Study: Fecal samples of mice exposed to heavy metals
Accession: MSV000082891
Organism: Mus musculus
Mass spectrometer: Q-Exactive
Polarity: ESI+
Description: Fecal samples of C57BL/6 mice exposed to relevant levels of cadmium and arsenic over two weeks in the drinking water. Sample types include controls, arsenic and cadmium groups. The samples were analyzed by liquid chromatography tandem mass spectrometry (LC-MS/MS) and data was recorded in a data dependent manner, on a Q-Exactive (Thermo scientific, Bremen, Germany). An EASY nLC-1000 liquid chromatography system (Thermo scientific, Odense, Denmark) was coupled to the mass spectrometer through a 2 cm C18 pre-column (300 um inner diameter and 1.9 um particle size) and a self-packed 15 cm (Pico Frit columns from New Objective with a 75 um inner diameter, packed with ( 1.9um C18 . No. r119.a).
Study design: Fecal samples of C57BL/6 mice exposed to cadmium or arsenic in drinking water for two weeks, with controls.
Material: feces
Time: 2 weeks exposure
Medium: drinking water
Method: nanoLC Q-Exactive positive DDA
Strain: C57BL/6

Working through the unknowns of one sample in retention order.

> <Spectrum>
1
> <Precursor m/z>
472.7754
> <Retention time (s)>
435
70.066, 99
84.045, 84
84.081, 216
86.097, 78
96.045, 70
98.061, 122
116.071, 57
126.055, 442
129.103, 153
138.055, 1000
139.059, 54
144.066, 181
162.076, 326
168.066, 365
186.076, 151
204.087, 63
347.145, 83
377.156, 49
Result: Fragments with one fitting formula: 144.066 C6H10NO3+, 116.071 C5H10NO2+, 98.061 C5H8NO+, 96.045 C5H6NO+, 86.097 C5H12N+, 84.081 C5H10N+, 84.045 C4H6NO+, 70.066 C4H8N+. Often a marker: 84.081 (lysine or pipecolate immonium); isomers are possible.

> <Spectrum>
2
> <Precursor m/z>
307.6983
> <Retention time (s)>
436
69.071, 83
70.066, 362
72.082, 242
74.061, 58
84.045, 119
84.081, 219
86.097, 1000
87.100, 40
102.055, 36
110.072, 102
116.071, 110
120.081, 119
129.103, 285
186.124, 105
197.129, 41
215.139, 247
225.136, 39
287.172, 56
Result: Fragments with one fitting formula: 86.097 C5H12N+, 84.081 C5H10N+, 84.045 C4H6NO+, 74.061 C3H8NO+, 72.082 C4H10N+, 70.066 C4H8N+, 69.071 C5H9+. Often a marker: 86.097 (leucine or isoleucine immonium), 84.081 (lysine or pipecolate immonium), 70.066 (proline immonium); isomers are possible.

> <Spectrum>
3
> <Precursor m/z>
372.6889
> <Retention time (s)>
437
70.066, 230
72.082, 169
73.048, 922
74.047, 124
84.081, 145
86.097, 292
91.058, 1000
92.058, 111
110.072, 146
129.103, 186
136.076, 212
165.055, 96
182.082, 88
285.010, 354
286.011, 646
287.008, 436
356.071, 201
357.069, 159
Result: Fragments with one fitting formula: 110.072 C5H8N3+, 86.097 C5H12N+, 84.081 C5H10N+, 72.082 C4H10N+, 70.066 C4H8N+. Often a marker: 86.097 (leucine or isoleucine immonium), 70.066 (proline immonium); isomers are possible.

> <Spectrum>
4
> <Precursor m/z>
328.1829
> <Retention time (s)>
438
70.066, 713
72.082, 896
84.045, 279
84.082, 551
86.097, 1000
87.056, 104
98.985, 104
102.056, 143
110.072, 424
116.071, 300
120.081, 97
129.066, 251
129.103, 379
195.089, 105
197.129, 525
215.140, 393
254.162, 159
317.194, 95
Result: Fragments with one fitting formula: 129.066 C5H9N2O2+, 120.081 C8H10N+, 116.071 C5H10NO2+, 110.072 C5H8N3+, 102.056 C4H8NO2+, 87.056 C3H7N2O+, 86.097 C5H12N+, 84.082 C5H10N+, 84.045 C4H6NO+, 72.082 C4H10N+, 70.066 C4H8N+. Often a marker: 110.072 (histidine immonium), 86.097 (leucine or isoleucine immonium), 84.082 (lysine or pipecolate immonium); isomers are possible.

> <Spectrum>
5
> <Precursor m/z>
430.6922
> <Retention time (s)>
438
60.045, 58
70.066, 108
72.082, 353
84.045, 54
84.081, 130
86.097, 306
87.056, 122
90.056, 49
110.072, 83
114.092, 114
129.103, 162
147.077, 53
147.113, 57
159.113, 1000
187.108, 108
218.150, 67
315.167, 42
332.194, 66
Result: Fragments with one fitting formula: 147.113 C6H15N2O2+, 147.077 C5H11N2O3+, 114.092 C6H12NO+, 110.072 C5H8N3+, 87.056 C3H7N2O+, 86.097 C5H12N+, 84.081 C5H10N+, 84.045 C4H6NO+, 72.082 C4H10N+, 70.066 C4H8N+, 60.045 C2H6NO+. Often a marker: 86.097 (leucine or isoleucine immonium); isomers are possible.

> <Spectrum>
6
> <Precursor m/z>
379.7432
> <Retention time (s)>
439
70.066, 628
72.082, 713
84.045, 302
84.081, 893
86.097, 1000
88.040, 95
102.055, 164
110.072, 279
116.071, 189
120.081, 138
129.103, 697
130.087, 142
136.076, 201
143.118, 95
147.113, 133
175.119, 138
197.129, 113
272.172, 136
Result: Fragments with one fitting formula: 147.113 C6H15N2O2+, 120.081 C8H10N+, 116.071 C5H10NO2+, 110.072 C5H8N3+, 102.055 C4H8NO2+, 88.040 C3H6NO2+, 86.097 C5H12N+, 84.081 C5H10N+, 84.045 C4H6NO+, 72.082 C4H10N+, 70.066 C4H8N+. Often a marker: 110.072 (histidine immonium), 86.097 (leucine or isoleucine immonium), 84.081 (lysine or pipecolate immonium); isomers are possible.

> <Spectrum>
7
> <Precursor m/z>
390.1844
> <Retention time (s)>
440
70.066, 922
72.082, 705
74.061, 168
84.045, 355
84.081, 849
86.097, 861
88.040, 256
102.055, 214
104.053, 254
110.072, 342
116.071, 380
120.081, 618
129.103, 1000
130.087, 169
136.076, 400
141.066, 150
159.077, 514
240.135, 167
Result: Candidate ion formulas, none certain: C20H28N3O3S+ (100% of fragment height). The first would be C20H27N3O3S as [M+H]+. Assuming C20H28N3O3S+: main product ions: 240.135 C11H18N3O3+, 159.077 C6H11N2O3+, 141.066 C6H9N2O2+, 136.076 C8H10NO+, 130.087 C6H12NO2+, 129.103 C6H13N2O+, 120.081 C8H10N+, 116.071 C5H10NO2+, 110.072 C5H8N3+, 104.053 C4H10NS+, 102.055 C4H8NO2+, 88.040 C3H6NO2+, 86.097 C5H12N+, 84.081 C5H10N+, 84.045 C4H6NO+, 74.061 C3H8NO+, 72.082 C4H10N+, 70.066 C4H8N+.

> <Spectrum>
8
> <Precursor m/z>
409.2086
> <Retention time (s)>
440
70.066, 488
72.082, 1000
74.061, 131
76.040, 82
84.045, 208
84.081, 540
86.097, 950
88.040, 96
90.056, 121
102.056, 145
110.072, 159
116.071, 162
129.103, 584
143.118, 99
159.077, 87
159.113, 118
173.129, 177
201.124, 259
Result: Tentative composition C19H29N4O6+. The call may need more than this one scan.
Fragment ions: 201.124 = C9H17N2O3+; 173.129 = C8H17N2O2+; 159.113 = C7H15N2O2+; 159.077 = C6H11N2O3+; 143.118 = C7H15N2O+; 129.103 = C6H13N2O+; 116.071 = C5H10NO2+; 110.072 = C5H8N3+; 102.056 = C4H8NO2+; 90.056 = C3H8NO2+; 88.040 = C3H6NO2+; 86.097 = C5H12N+; 84.081 = C5H10N+; 84.045 = C4H6NO+; 76.040 = C2H6NO2+; 74.061 = C3H8NO+; 72.082 = C4H10N+; 70.066 = C4H8N+

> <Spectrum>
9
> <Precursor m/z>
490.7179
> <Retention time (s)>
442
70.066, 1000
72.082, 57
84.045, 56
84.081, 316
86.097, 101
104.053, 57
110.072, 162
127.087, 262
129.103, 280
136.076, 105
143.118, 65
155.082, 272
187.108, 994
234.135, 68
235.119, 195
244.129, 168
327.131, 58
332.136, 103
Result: Fragments with one fitting formula: 110.072 C5H8N3+, 86.097 C5H12N+, 84.081 C5H10N+, 84.045 C4H6NO+, 72.082 C4H10N+, 70.066 C4H8N+. Often a marker: 110.072 (histidine immonium), 84.081 (lysine or pipecolate immonium), 70.066 (proline immonium); isomers are possible.

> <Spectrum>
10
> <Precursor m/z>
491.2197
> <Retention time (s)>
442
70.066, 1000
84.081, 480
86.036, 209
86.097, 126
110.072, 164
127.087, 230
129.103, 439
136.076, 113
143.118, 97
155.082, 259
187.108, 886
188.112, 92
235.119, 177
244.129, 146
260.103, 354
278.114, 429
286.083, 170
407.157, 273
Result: Fragments with one fitting formula: 110.072 C5H8N3+, 86.097 C5H12N+, 84.081 C5H10N+, 70.066 C4H8N+. Often a marker: 110.072 (histidine immonium), 84.081 (lysine or pipecolate immonium), 70.066 (proline immonium); isomers are possible.

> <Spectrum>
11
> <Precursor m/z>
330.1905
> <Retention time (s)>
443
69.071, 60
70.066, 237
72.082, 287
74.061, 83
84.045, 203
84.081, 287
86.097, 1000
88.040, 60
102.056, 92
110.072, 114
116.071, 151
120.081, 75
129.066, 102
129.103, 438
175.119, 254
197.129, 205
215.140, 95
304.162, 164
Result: Fragments with one fitting formula: 129.066 C5H9N2O2+, 120.081 C8H10N+, 116.071 C5H10NO2+, 110.072 C5H8N3+, 102.056 C4H8NO2+, 88.040 C3H6NO2+, 86.097 C5H12N+, 84.081 C5H10N+, 84.045 C4H6NO+, 74.061 C3H8NO+, 72.082 C4H10N+, 70.066 C4H8N+, 69.071 C5H9+. Often a marker: 86.097 (leucine or isoleucine immonium), 84.081 (lysine or pipecolate immonium), 84.045 (glutamate or glutamine fragment); isomers are possible.

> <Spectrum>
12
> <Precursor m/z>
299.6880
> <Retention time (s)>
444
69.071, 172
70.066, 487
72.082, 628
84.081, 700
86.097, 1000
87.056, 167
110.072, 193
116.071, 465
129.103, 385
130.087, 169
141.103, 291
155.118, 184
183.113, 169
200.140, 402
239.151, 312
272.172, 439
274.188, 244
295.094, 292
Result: Fragments with one fitting formula: 87.056 C3H7N2O+, 86.097 C5H12N+, 84.081 C5H10N+, 72.082 C4H10N+, 70.066 C4H8N+, 69.071 C5H9+. Often a marker: 86.097 (leucine or isoleucine immonium), 84.081 (lysine or pipecolate immonium), 70.066 (proline immonium); isomers are possible.

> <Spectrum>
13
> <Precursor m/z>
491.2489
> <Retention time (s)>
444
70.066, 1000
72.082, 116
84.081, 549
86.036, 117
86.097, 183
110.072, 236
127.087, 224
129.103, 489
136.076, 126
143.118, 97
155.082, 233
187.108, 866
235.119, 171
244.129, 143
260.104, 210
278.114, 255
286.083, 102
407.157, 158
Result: Fragments with one fitting formula: 110.072 C5H8N3+, 86.097 C5H12N+, 84.081 C5H10N+, 72.082 C4H10N+, 70.066 C4H8N+. Often a marker: 110.072 (histidine immonium), 86.097 (leucine or isoleucine immonium), 84.081 (lysine or pipecolate immonium); isomers are possible.

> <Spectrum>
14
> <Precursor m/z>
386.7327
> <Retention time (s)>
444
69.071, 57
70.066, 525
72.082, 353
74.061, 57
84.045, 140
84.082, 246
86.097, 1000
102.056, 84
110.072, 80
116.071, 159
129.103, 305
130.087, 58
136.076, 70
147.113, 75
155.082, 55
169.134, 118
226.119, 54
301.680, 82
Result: Fragments with one fitting formula: 147.113 C6H15N2O2+, 116.071 C5H10NO2+, 110.072 C5H8N3+, 102.056 C4H8NO2+, 86.097 C5H12N+, 84.082 C5H10N+, 84.045 C4H6NO+, 74.061 C3H8NO+, 72.082 C4H10N+, 70.066 C4H8N+, 69.071 C5H9+. Often a marker: 86.097 (leucine or isoleucine immonium), 84.082 (lysine or pipecolate immonium), 70.066 (proline immonium); isomers are possible.

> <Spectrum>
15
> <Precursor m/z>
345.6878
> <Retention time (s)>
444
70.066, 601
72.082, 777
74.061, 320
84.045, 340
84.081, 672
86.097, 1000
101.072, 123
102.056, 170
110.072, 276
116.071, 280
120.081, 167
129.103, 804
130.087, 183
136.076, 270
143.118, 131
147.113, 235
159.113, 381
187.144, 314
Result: Fragments with one fitting formula: 120.081 C8H10N+, 116.071 C5H10NO2+, 110.072 C5H8N3+, 102.056 C4H8NO2+, 101.072 C4H9N2O+, 86.097 C5H12N+, 84.081 C5H10N+, 84.045 C4H6NO+, 74.061 C3H8NO+, 72.082 C4H10N+, 70.066 C4H8N+. Often a marker: 120.081 (phenylalanine immonium), 110.072 (histidine immonium), 86.097 (leucine or isoleucine immonium); isomers are possible.

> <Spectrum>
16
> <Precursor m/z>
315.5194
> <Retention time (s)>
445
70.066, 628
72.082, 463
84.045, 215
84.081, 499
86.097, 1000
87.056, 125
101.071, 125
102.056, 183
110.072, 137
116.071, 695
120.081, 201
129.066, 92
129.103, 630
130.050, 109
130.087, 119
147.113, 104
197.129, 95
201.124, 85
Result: Fragments with one fitting formula: 110.072 C5H8N3+, 102.056 C4H8NO2+, 101.071 C4H9N2O+, 87.056 C3H7N2O+, 86.097 C5H12N+, 84.081 C5H10N+, 84.045 C4H6NO+, 72.082 C4H10N+, 70.066 C4H8N+. Often a marker: 86.097 (leucine or isoleucine immonium), 84.081 (lysine or pipecolate immonium), 84.045 (glutamate or glutamine fragment); isomers are possible.

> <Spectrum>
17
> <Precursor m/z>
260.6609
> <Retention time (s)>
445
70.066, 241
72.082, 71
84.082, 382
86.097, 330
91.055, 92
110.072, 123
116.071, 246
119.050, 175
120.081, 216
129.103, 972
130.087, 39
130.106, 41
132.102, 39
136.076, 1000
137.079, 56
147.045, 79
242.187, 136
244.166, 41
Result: No confident match or formula.

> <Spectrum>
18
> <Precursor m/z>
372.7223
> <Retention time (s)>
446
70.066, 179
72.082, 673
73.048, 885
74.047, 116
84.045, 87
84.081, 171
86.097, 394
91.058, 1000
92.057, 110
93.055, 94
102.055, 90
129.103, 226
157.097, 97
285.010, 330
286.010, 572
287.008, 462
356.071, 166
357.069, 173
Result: Fragments with one fitting formula: 102.055 C4H8NO2+, 93.055 C3H9O3+, 86.097 C5H12N+, 84.081 C5H10N+, 84.045 C4H6NO+, 72.082 C4H10N+, 70.066 C4H8N+. Often a marker: 86.097 (leucine or isoleucine immonium), 84.081 (lysine or pipecolate immonium), 70.066 (proline immonium); isomers are possible.

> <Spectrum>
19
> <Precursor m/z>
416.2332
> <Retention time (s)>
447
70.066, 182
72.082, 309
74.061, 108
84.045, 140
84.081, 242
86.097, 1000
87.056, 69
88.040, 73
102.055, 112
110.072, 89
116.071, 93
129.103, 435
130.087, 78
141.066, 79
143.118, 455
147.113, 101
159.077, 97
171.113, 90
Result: Fragments with one fitting formula: 159.077 C6H11N2O3+, 147.113 C6H15N2O2+, 141.066 C6H9N2O2+, 116.071 C5H10NO2+, 110.072 C5H8N3+, 102.055 C4H8NO2+, 88.040 C3H6NO2+, 87.056 C3H7N2O+, 86.097 C5H12N+, 84.081 C5H10N+, 84.045 C4H6NO+, 74.061 C3H8NO+, 72.082 C4H10N+, 70.066 C4H8N+. Often a marker: 86.097 (leucine or isoleucine immonium), 84.081 (lysine or pipecolate immonium), 70.066 (proline immonium); isomers are possible. Candidate ion formulas, none certain: C26H30N3O2+ (96% of fragment height).

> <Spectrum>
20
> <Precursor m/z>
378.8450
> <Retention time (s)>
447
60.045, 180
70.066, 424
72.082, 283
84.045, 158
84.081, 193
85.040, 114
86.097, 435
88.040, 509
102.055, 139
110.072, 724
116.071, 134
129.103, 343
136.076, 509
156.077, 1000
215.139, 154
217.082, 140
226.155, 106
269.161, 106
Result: Fragments with one fitting formula: 156.077 C6H10N3O2+, 116.071 C5H10NO2+, 110.072 C5H8N3+, 102.055 C4H8NO2+, 88.040 C3H6NO2+, 86.097 C5H12N+, 85.040 C3H5N2O+, 84.081 C5H10N+, 84.045 C4H6NO+, 72.082 C4H10N+, 70.066 C4H8N+, 60.045 C2H6NO+. Often a marker: 110.072 (histidine immonium), 86.097 (leucine or isoleucine immonium), 84.081 (lysine or pipecolate immonium); isomers are possible.

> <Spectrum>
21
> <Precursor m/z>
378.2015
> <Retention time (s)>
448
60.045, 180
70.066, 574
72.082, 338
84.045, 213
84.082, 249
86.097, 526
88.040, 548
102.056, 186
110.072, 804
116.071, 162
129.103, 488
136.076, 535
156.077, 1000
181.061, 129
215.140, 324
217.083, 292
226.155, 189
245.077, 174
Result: Fragments with one fitting formula: 156.077 C6H10N3O2+, 116.071 C5H10NO2+, 110.072 C5H8N3+, 102.056 C4H8NO2+, 88.040 C3H6NO2+, 86.097 C5H12N+, 84.082 C5H10N+, 84.045 C4H6NO+, 72.082 C4H10N+, 70.066 C4H8N+, 60.045 C2H6NO+. Often a marker: 110.072 (histidine immonium), 86.097 (leucine or isoleucine immonium), 84.082 (lysine or pipecolate immonium); isomers are possible.

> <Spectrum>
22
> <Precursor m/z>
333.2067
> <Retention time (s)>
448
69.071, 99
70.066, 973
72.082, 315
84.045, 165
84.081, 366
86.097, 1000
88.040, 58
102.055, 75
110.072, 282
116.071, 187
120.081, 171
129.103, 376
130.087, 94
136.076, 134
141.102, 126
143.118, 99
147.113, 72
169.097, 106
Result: Fragments with one fitting formula: 147.113 C6H15N2O2+, 120.081 C8H10N+, 116.071 C5H10NO2+, 110.072 C5H8N3+, 102.055 C4H8NO2+, 88.040 C3H6NO2+, 86.097 C5H12N+, 84.081 C5H10N+, 84.045 C4H6NO+, 72.082 C4H10N+, 70.066 C4H8N+, 69.071 C5H9+. Often a marker: 120.081 (phenylalanine immonium), 110.072 (histidine immonium), 86.097 (leucine or isoleucine immonium); isomers are possible.

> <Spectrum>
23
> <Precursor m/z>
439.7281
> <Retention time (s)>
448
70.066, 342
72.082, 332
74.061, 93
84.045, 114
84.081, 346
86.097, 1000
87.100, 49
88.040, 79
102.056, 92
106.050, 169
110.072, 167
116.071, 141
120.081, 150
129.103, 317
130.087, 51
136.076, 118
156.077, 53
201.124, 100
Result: Fragments with one fitting formula: 156.077 C6H10N3O2+, 120.081 C8H10N+, 116.071 C5H10NO2+, 110.072 C5H8N3+, 106.050 C3H8NO3+, 102.056 C4H8NO2+, 88.040 C3H6NO2+, 86.097 C5H12N+, 84.081 C5H10N+, 84.045 C4H6NO+, 74.061 C3H8NO+, 72.082 C4H10N+, 70.066 C4H8N+. Often a marker: 120.081 (phenylalanine immonium), 110.072 (histidine immonium), 86.097 (leucine or isoleucine immonium); isomers are possible.

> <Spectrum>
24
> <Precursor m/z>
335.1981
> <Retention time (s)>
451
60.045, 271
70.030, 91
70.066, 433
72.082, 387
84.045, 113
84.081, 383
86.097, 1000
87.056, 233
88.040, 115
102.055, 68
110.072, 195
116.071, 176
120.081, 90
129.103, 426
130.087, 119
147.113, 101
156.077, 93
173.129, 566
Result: Fragments with one fitting formula: 147.113 C6H15N2O2+, 120.081 C8H10N+, 116.071 C5H10NO2+, 110.072 C5H8N3+, 102.055 C4H8NO2+, 88.040 C3H6NO2+, 87.056 C3H7N2O+, 86.097 C5H12N+, 84.081 C5H10N+, 84.045 C4H6NO+, 72.082 C4H10N+, 70.066 C4H8N+, 70.030 C3H4NO+, 60.045 C2H6NO+. Often a marker: 110.072 (histidine immonium), 84.081 (lysine or pipecolate immonium), 70.066 (proline immonium); isomers are possible. Candidate ion formulas, none certain: C18H27N2O4+ (89% of fragment height).

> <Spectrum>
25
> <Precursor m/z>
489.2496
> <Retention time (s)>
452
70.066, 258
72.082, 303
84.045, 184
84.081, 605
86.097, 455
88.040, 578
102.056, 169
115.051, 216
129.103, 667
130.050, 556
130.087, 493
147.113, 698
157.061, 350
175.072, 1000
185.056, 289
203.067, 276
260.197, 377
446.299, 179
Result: Fragments with one fitting formula: 157.061 C6H9N2O3+, 147.113 C6H15N2O2+, 130.050 C5H8NO3+, 115.051 C4H7N2O2+, 102.056 C4H8NO2+, 88.040 C3H6NO2+, 86.097 C5H12N+, 84.081 C5H10N+, 84.045 C4H6NO+, 72.082 C4H10N+, 70.066 C4H8N+. Often a marker: 84.081 (lysine or pipecolate immonium), 84.045 (glutamate or glutamine fragment), 70.066 (proline immonium); isomers are possible.
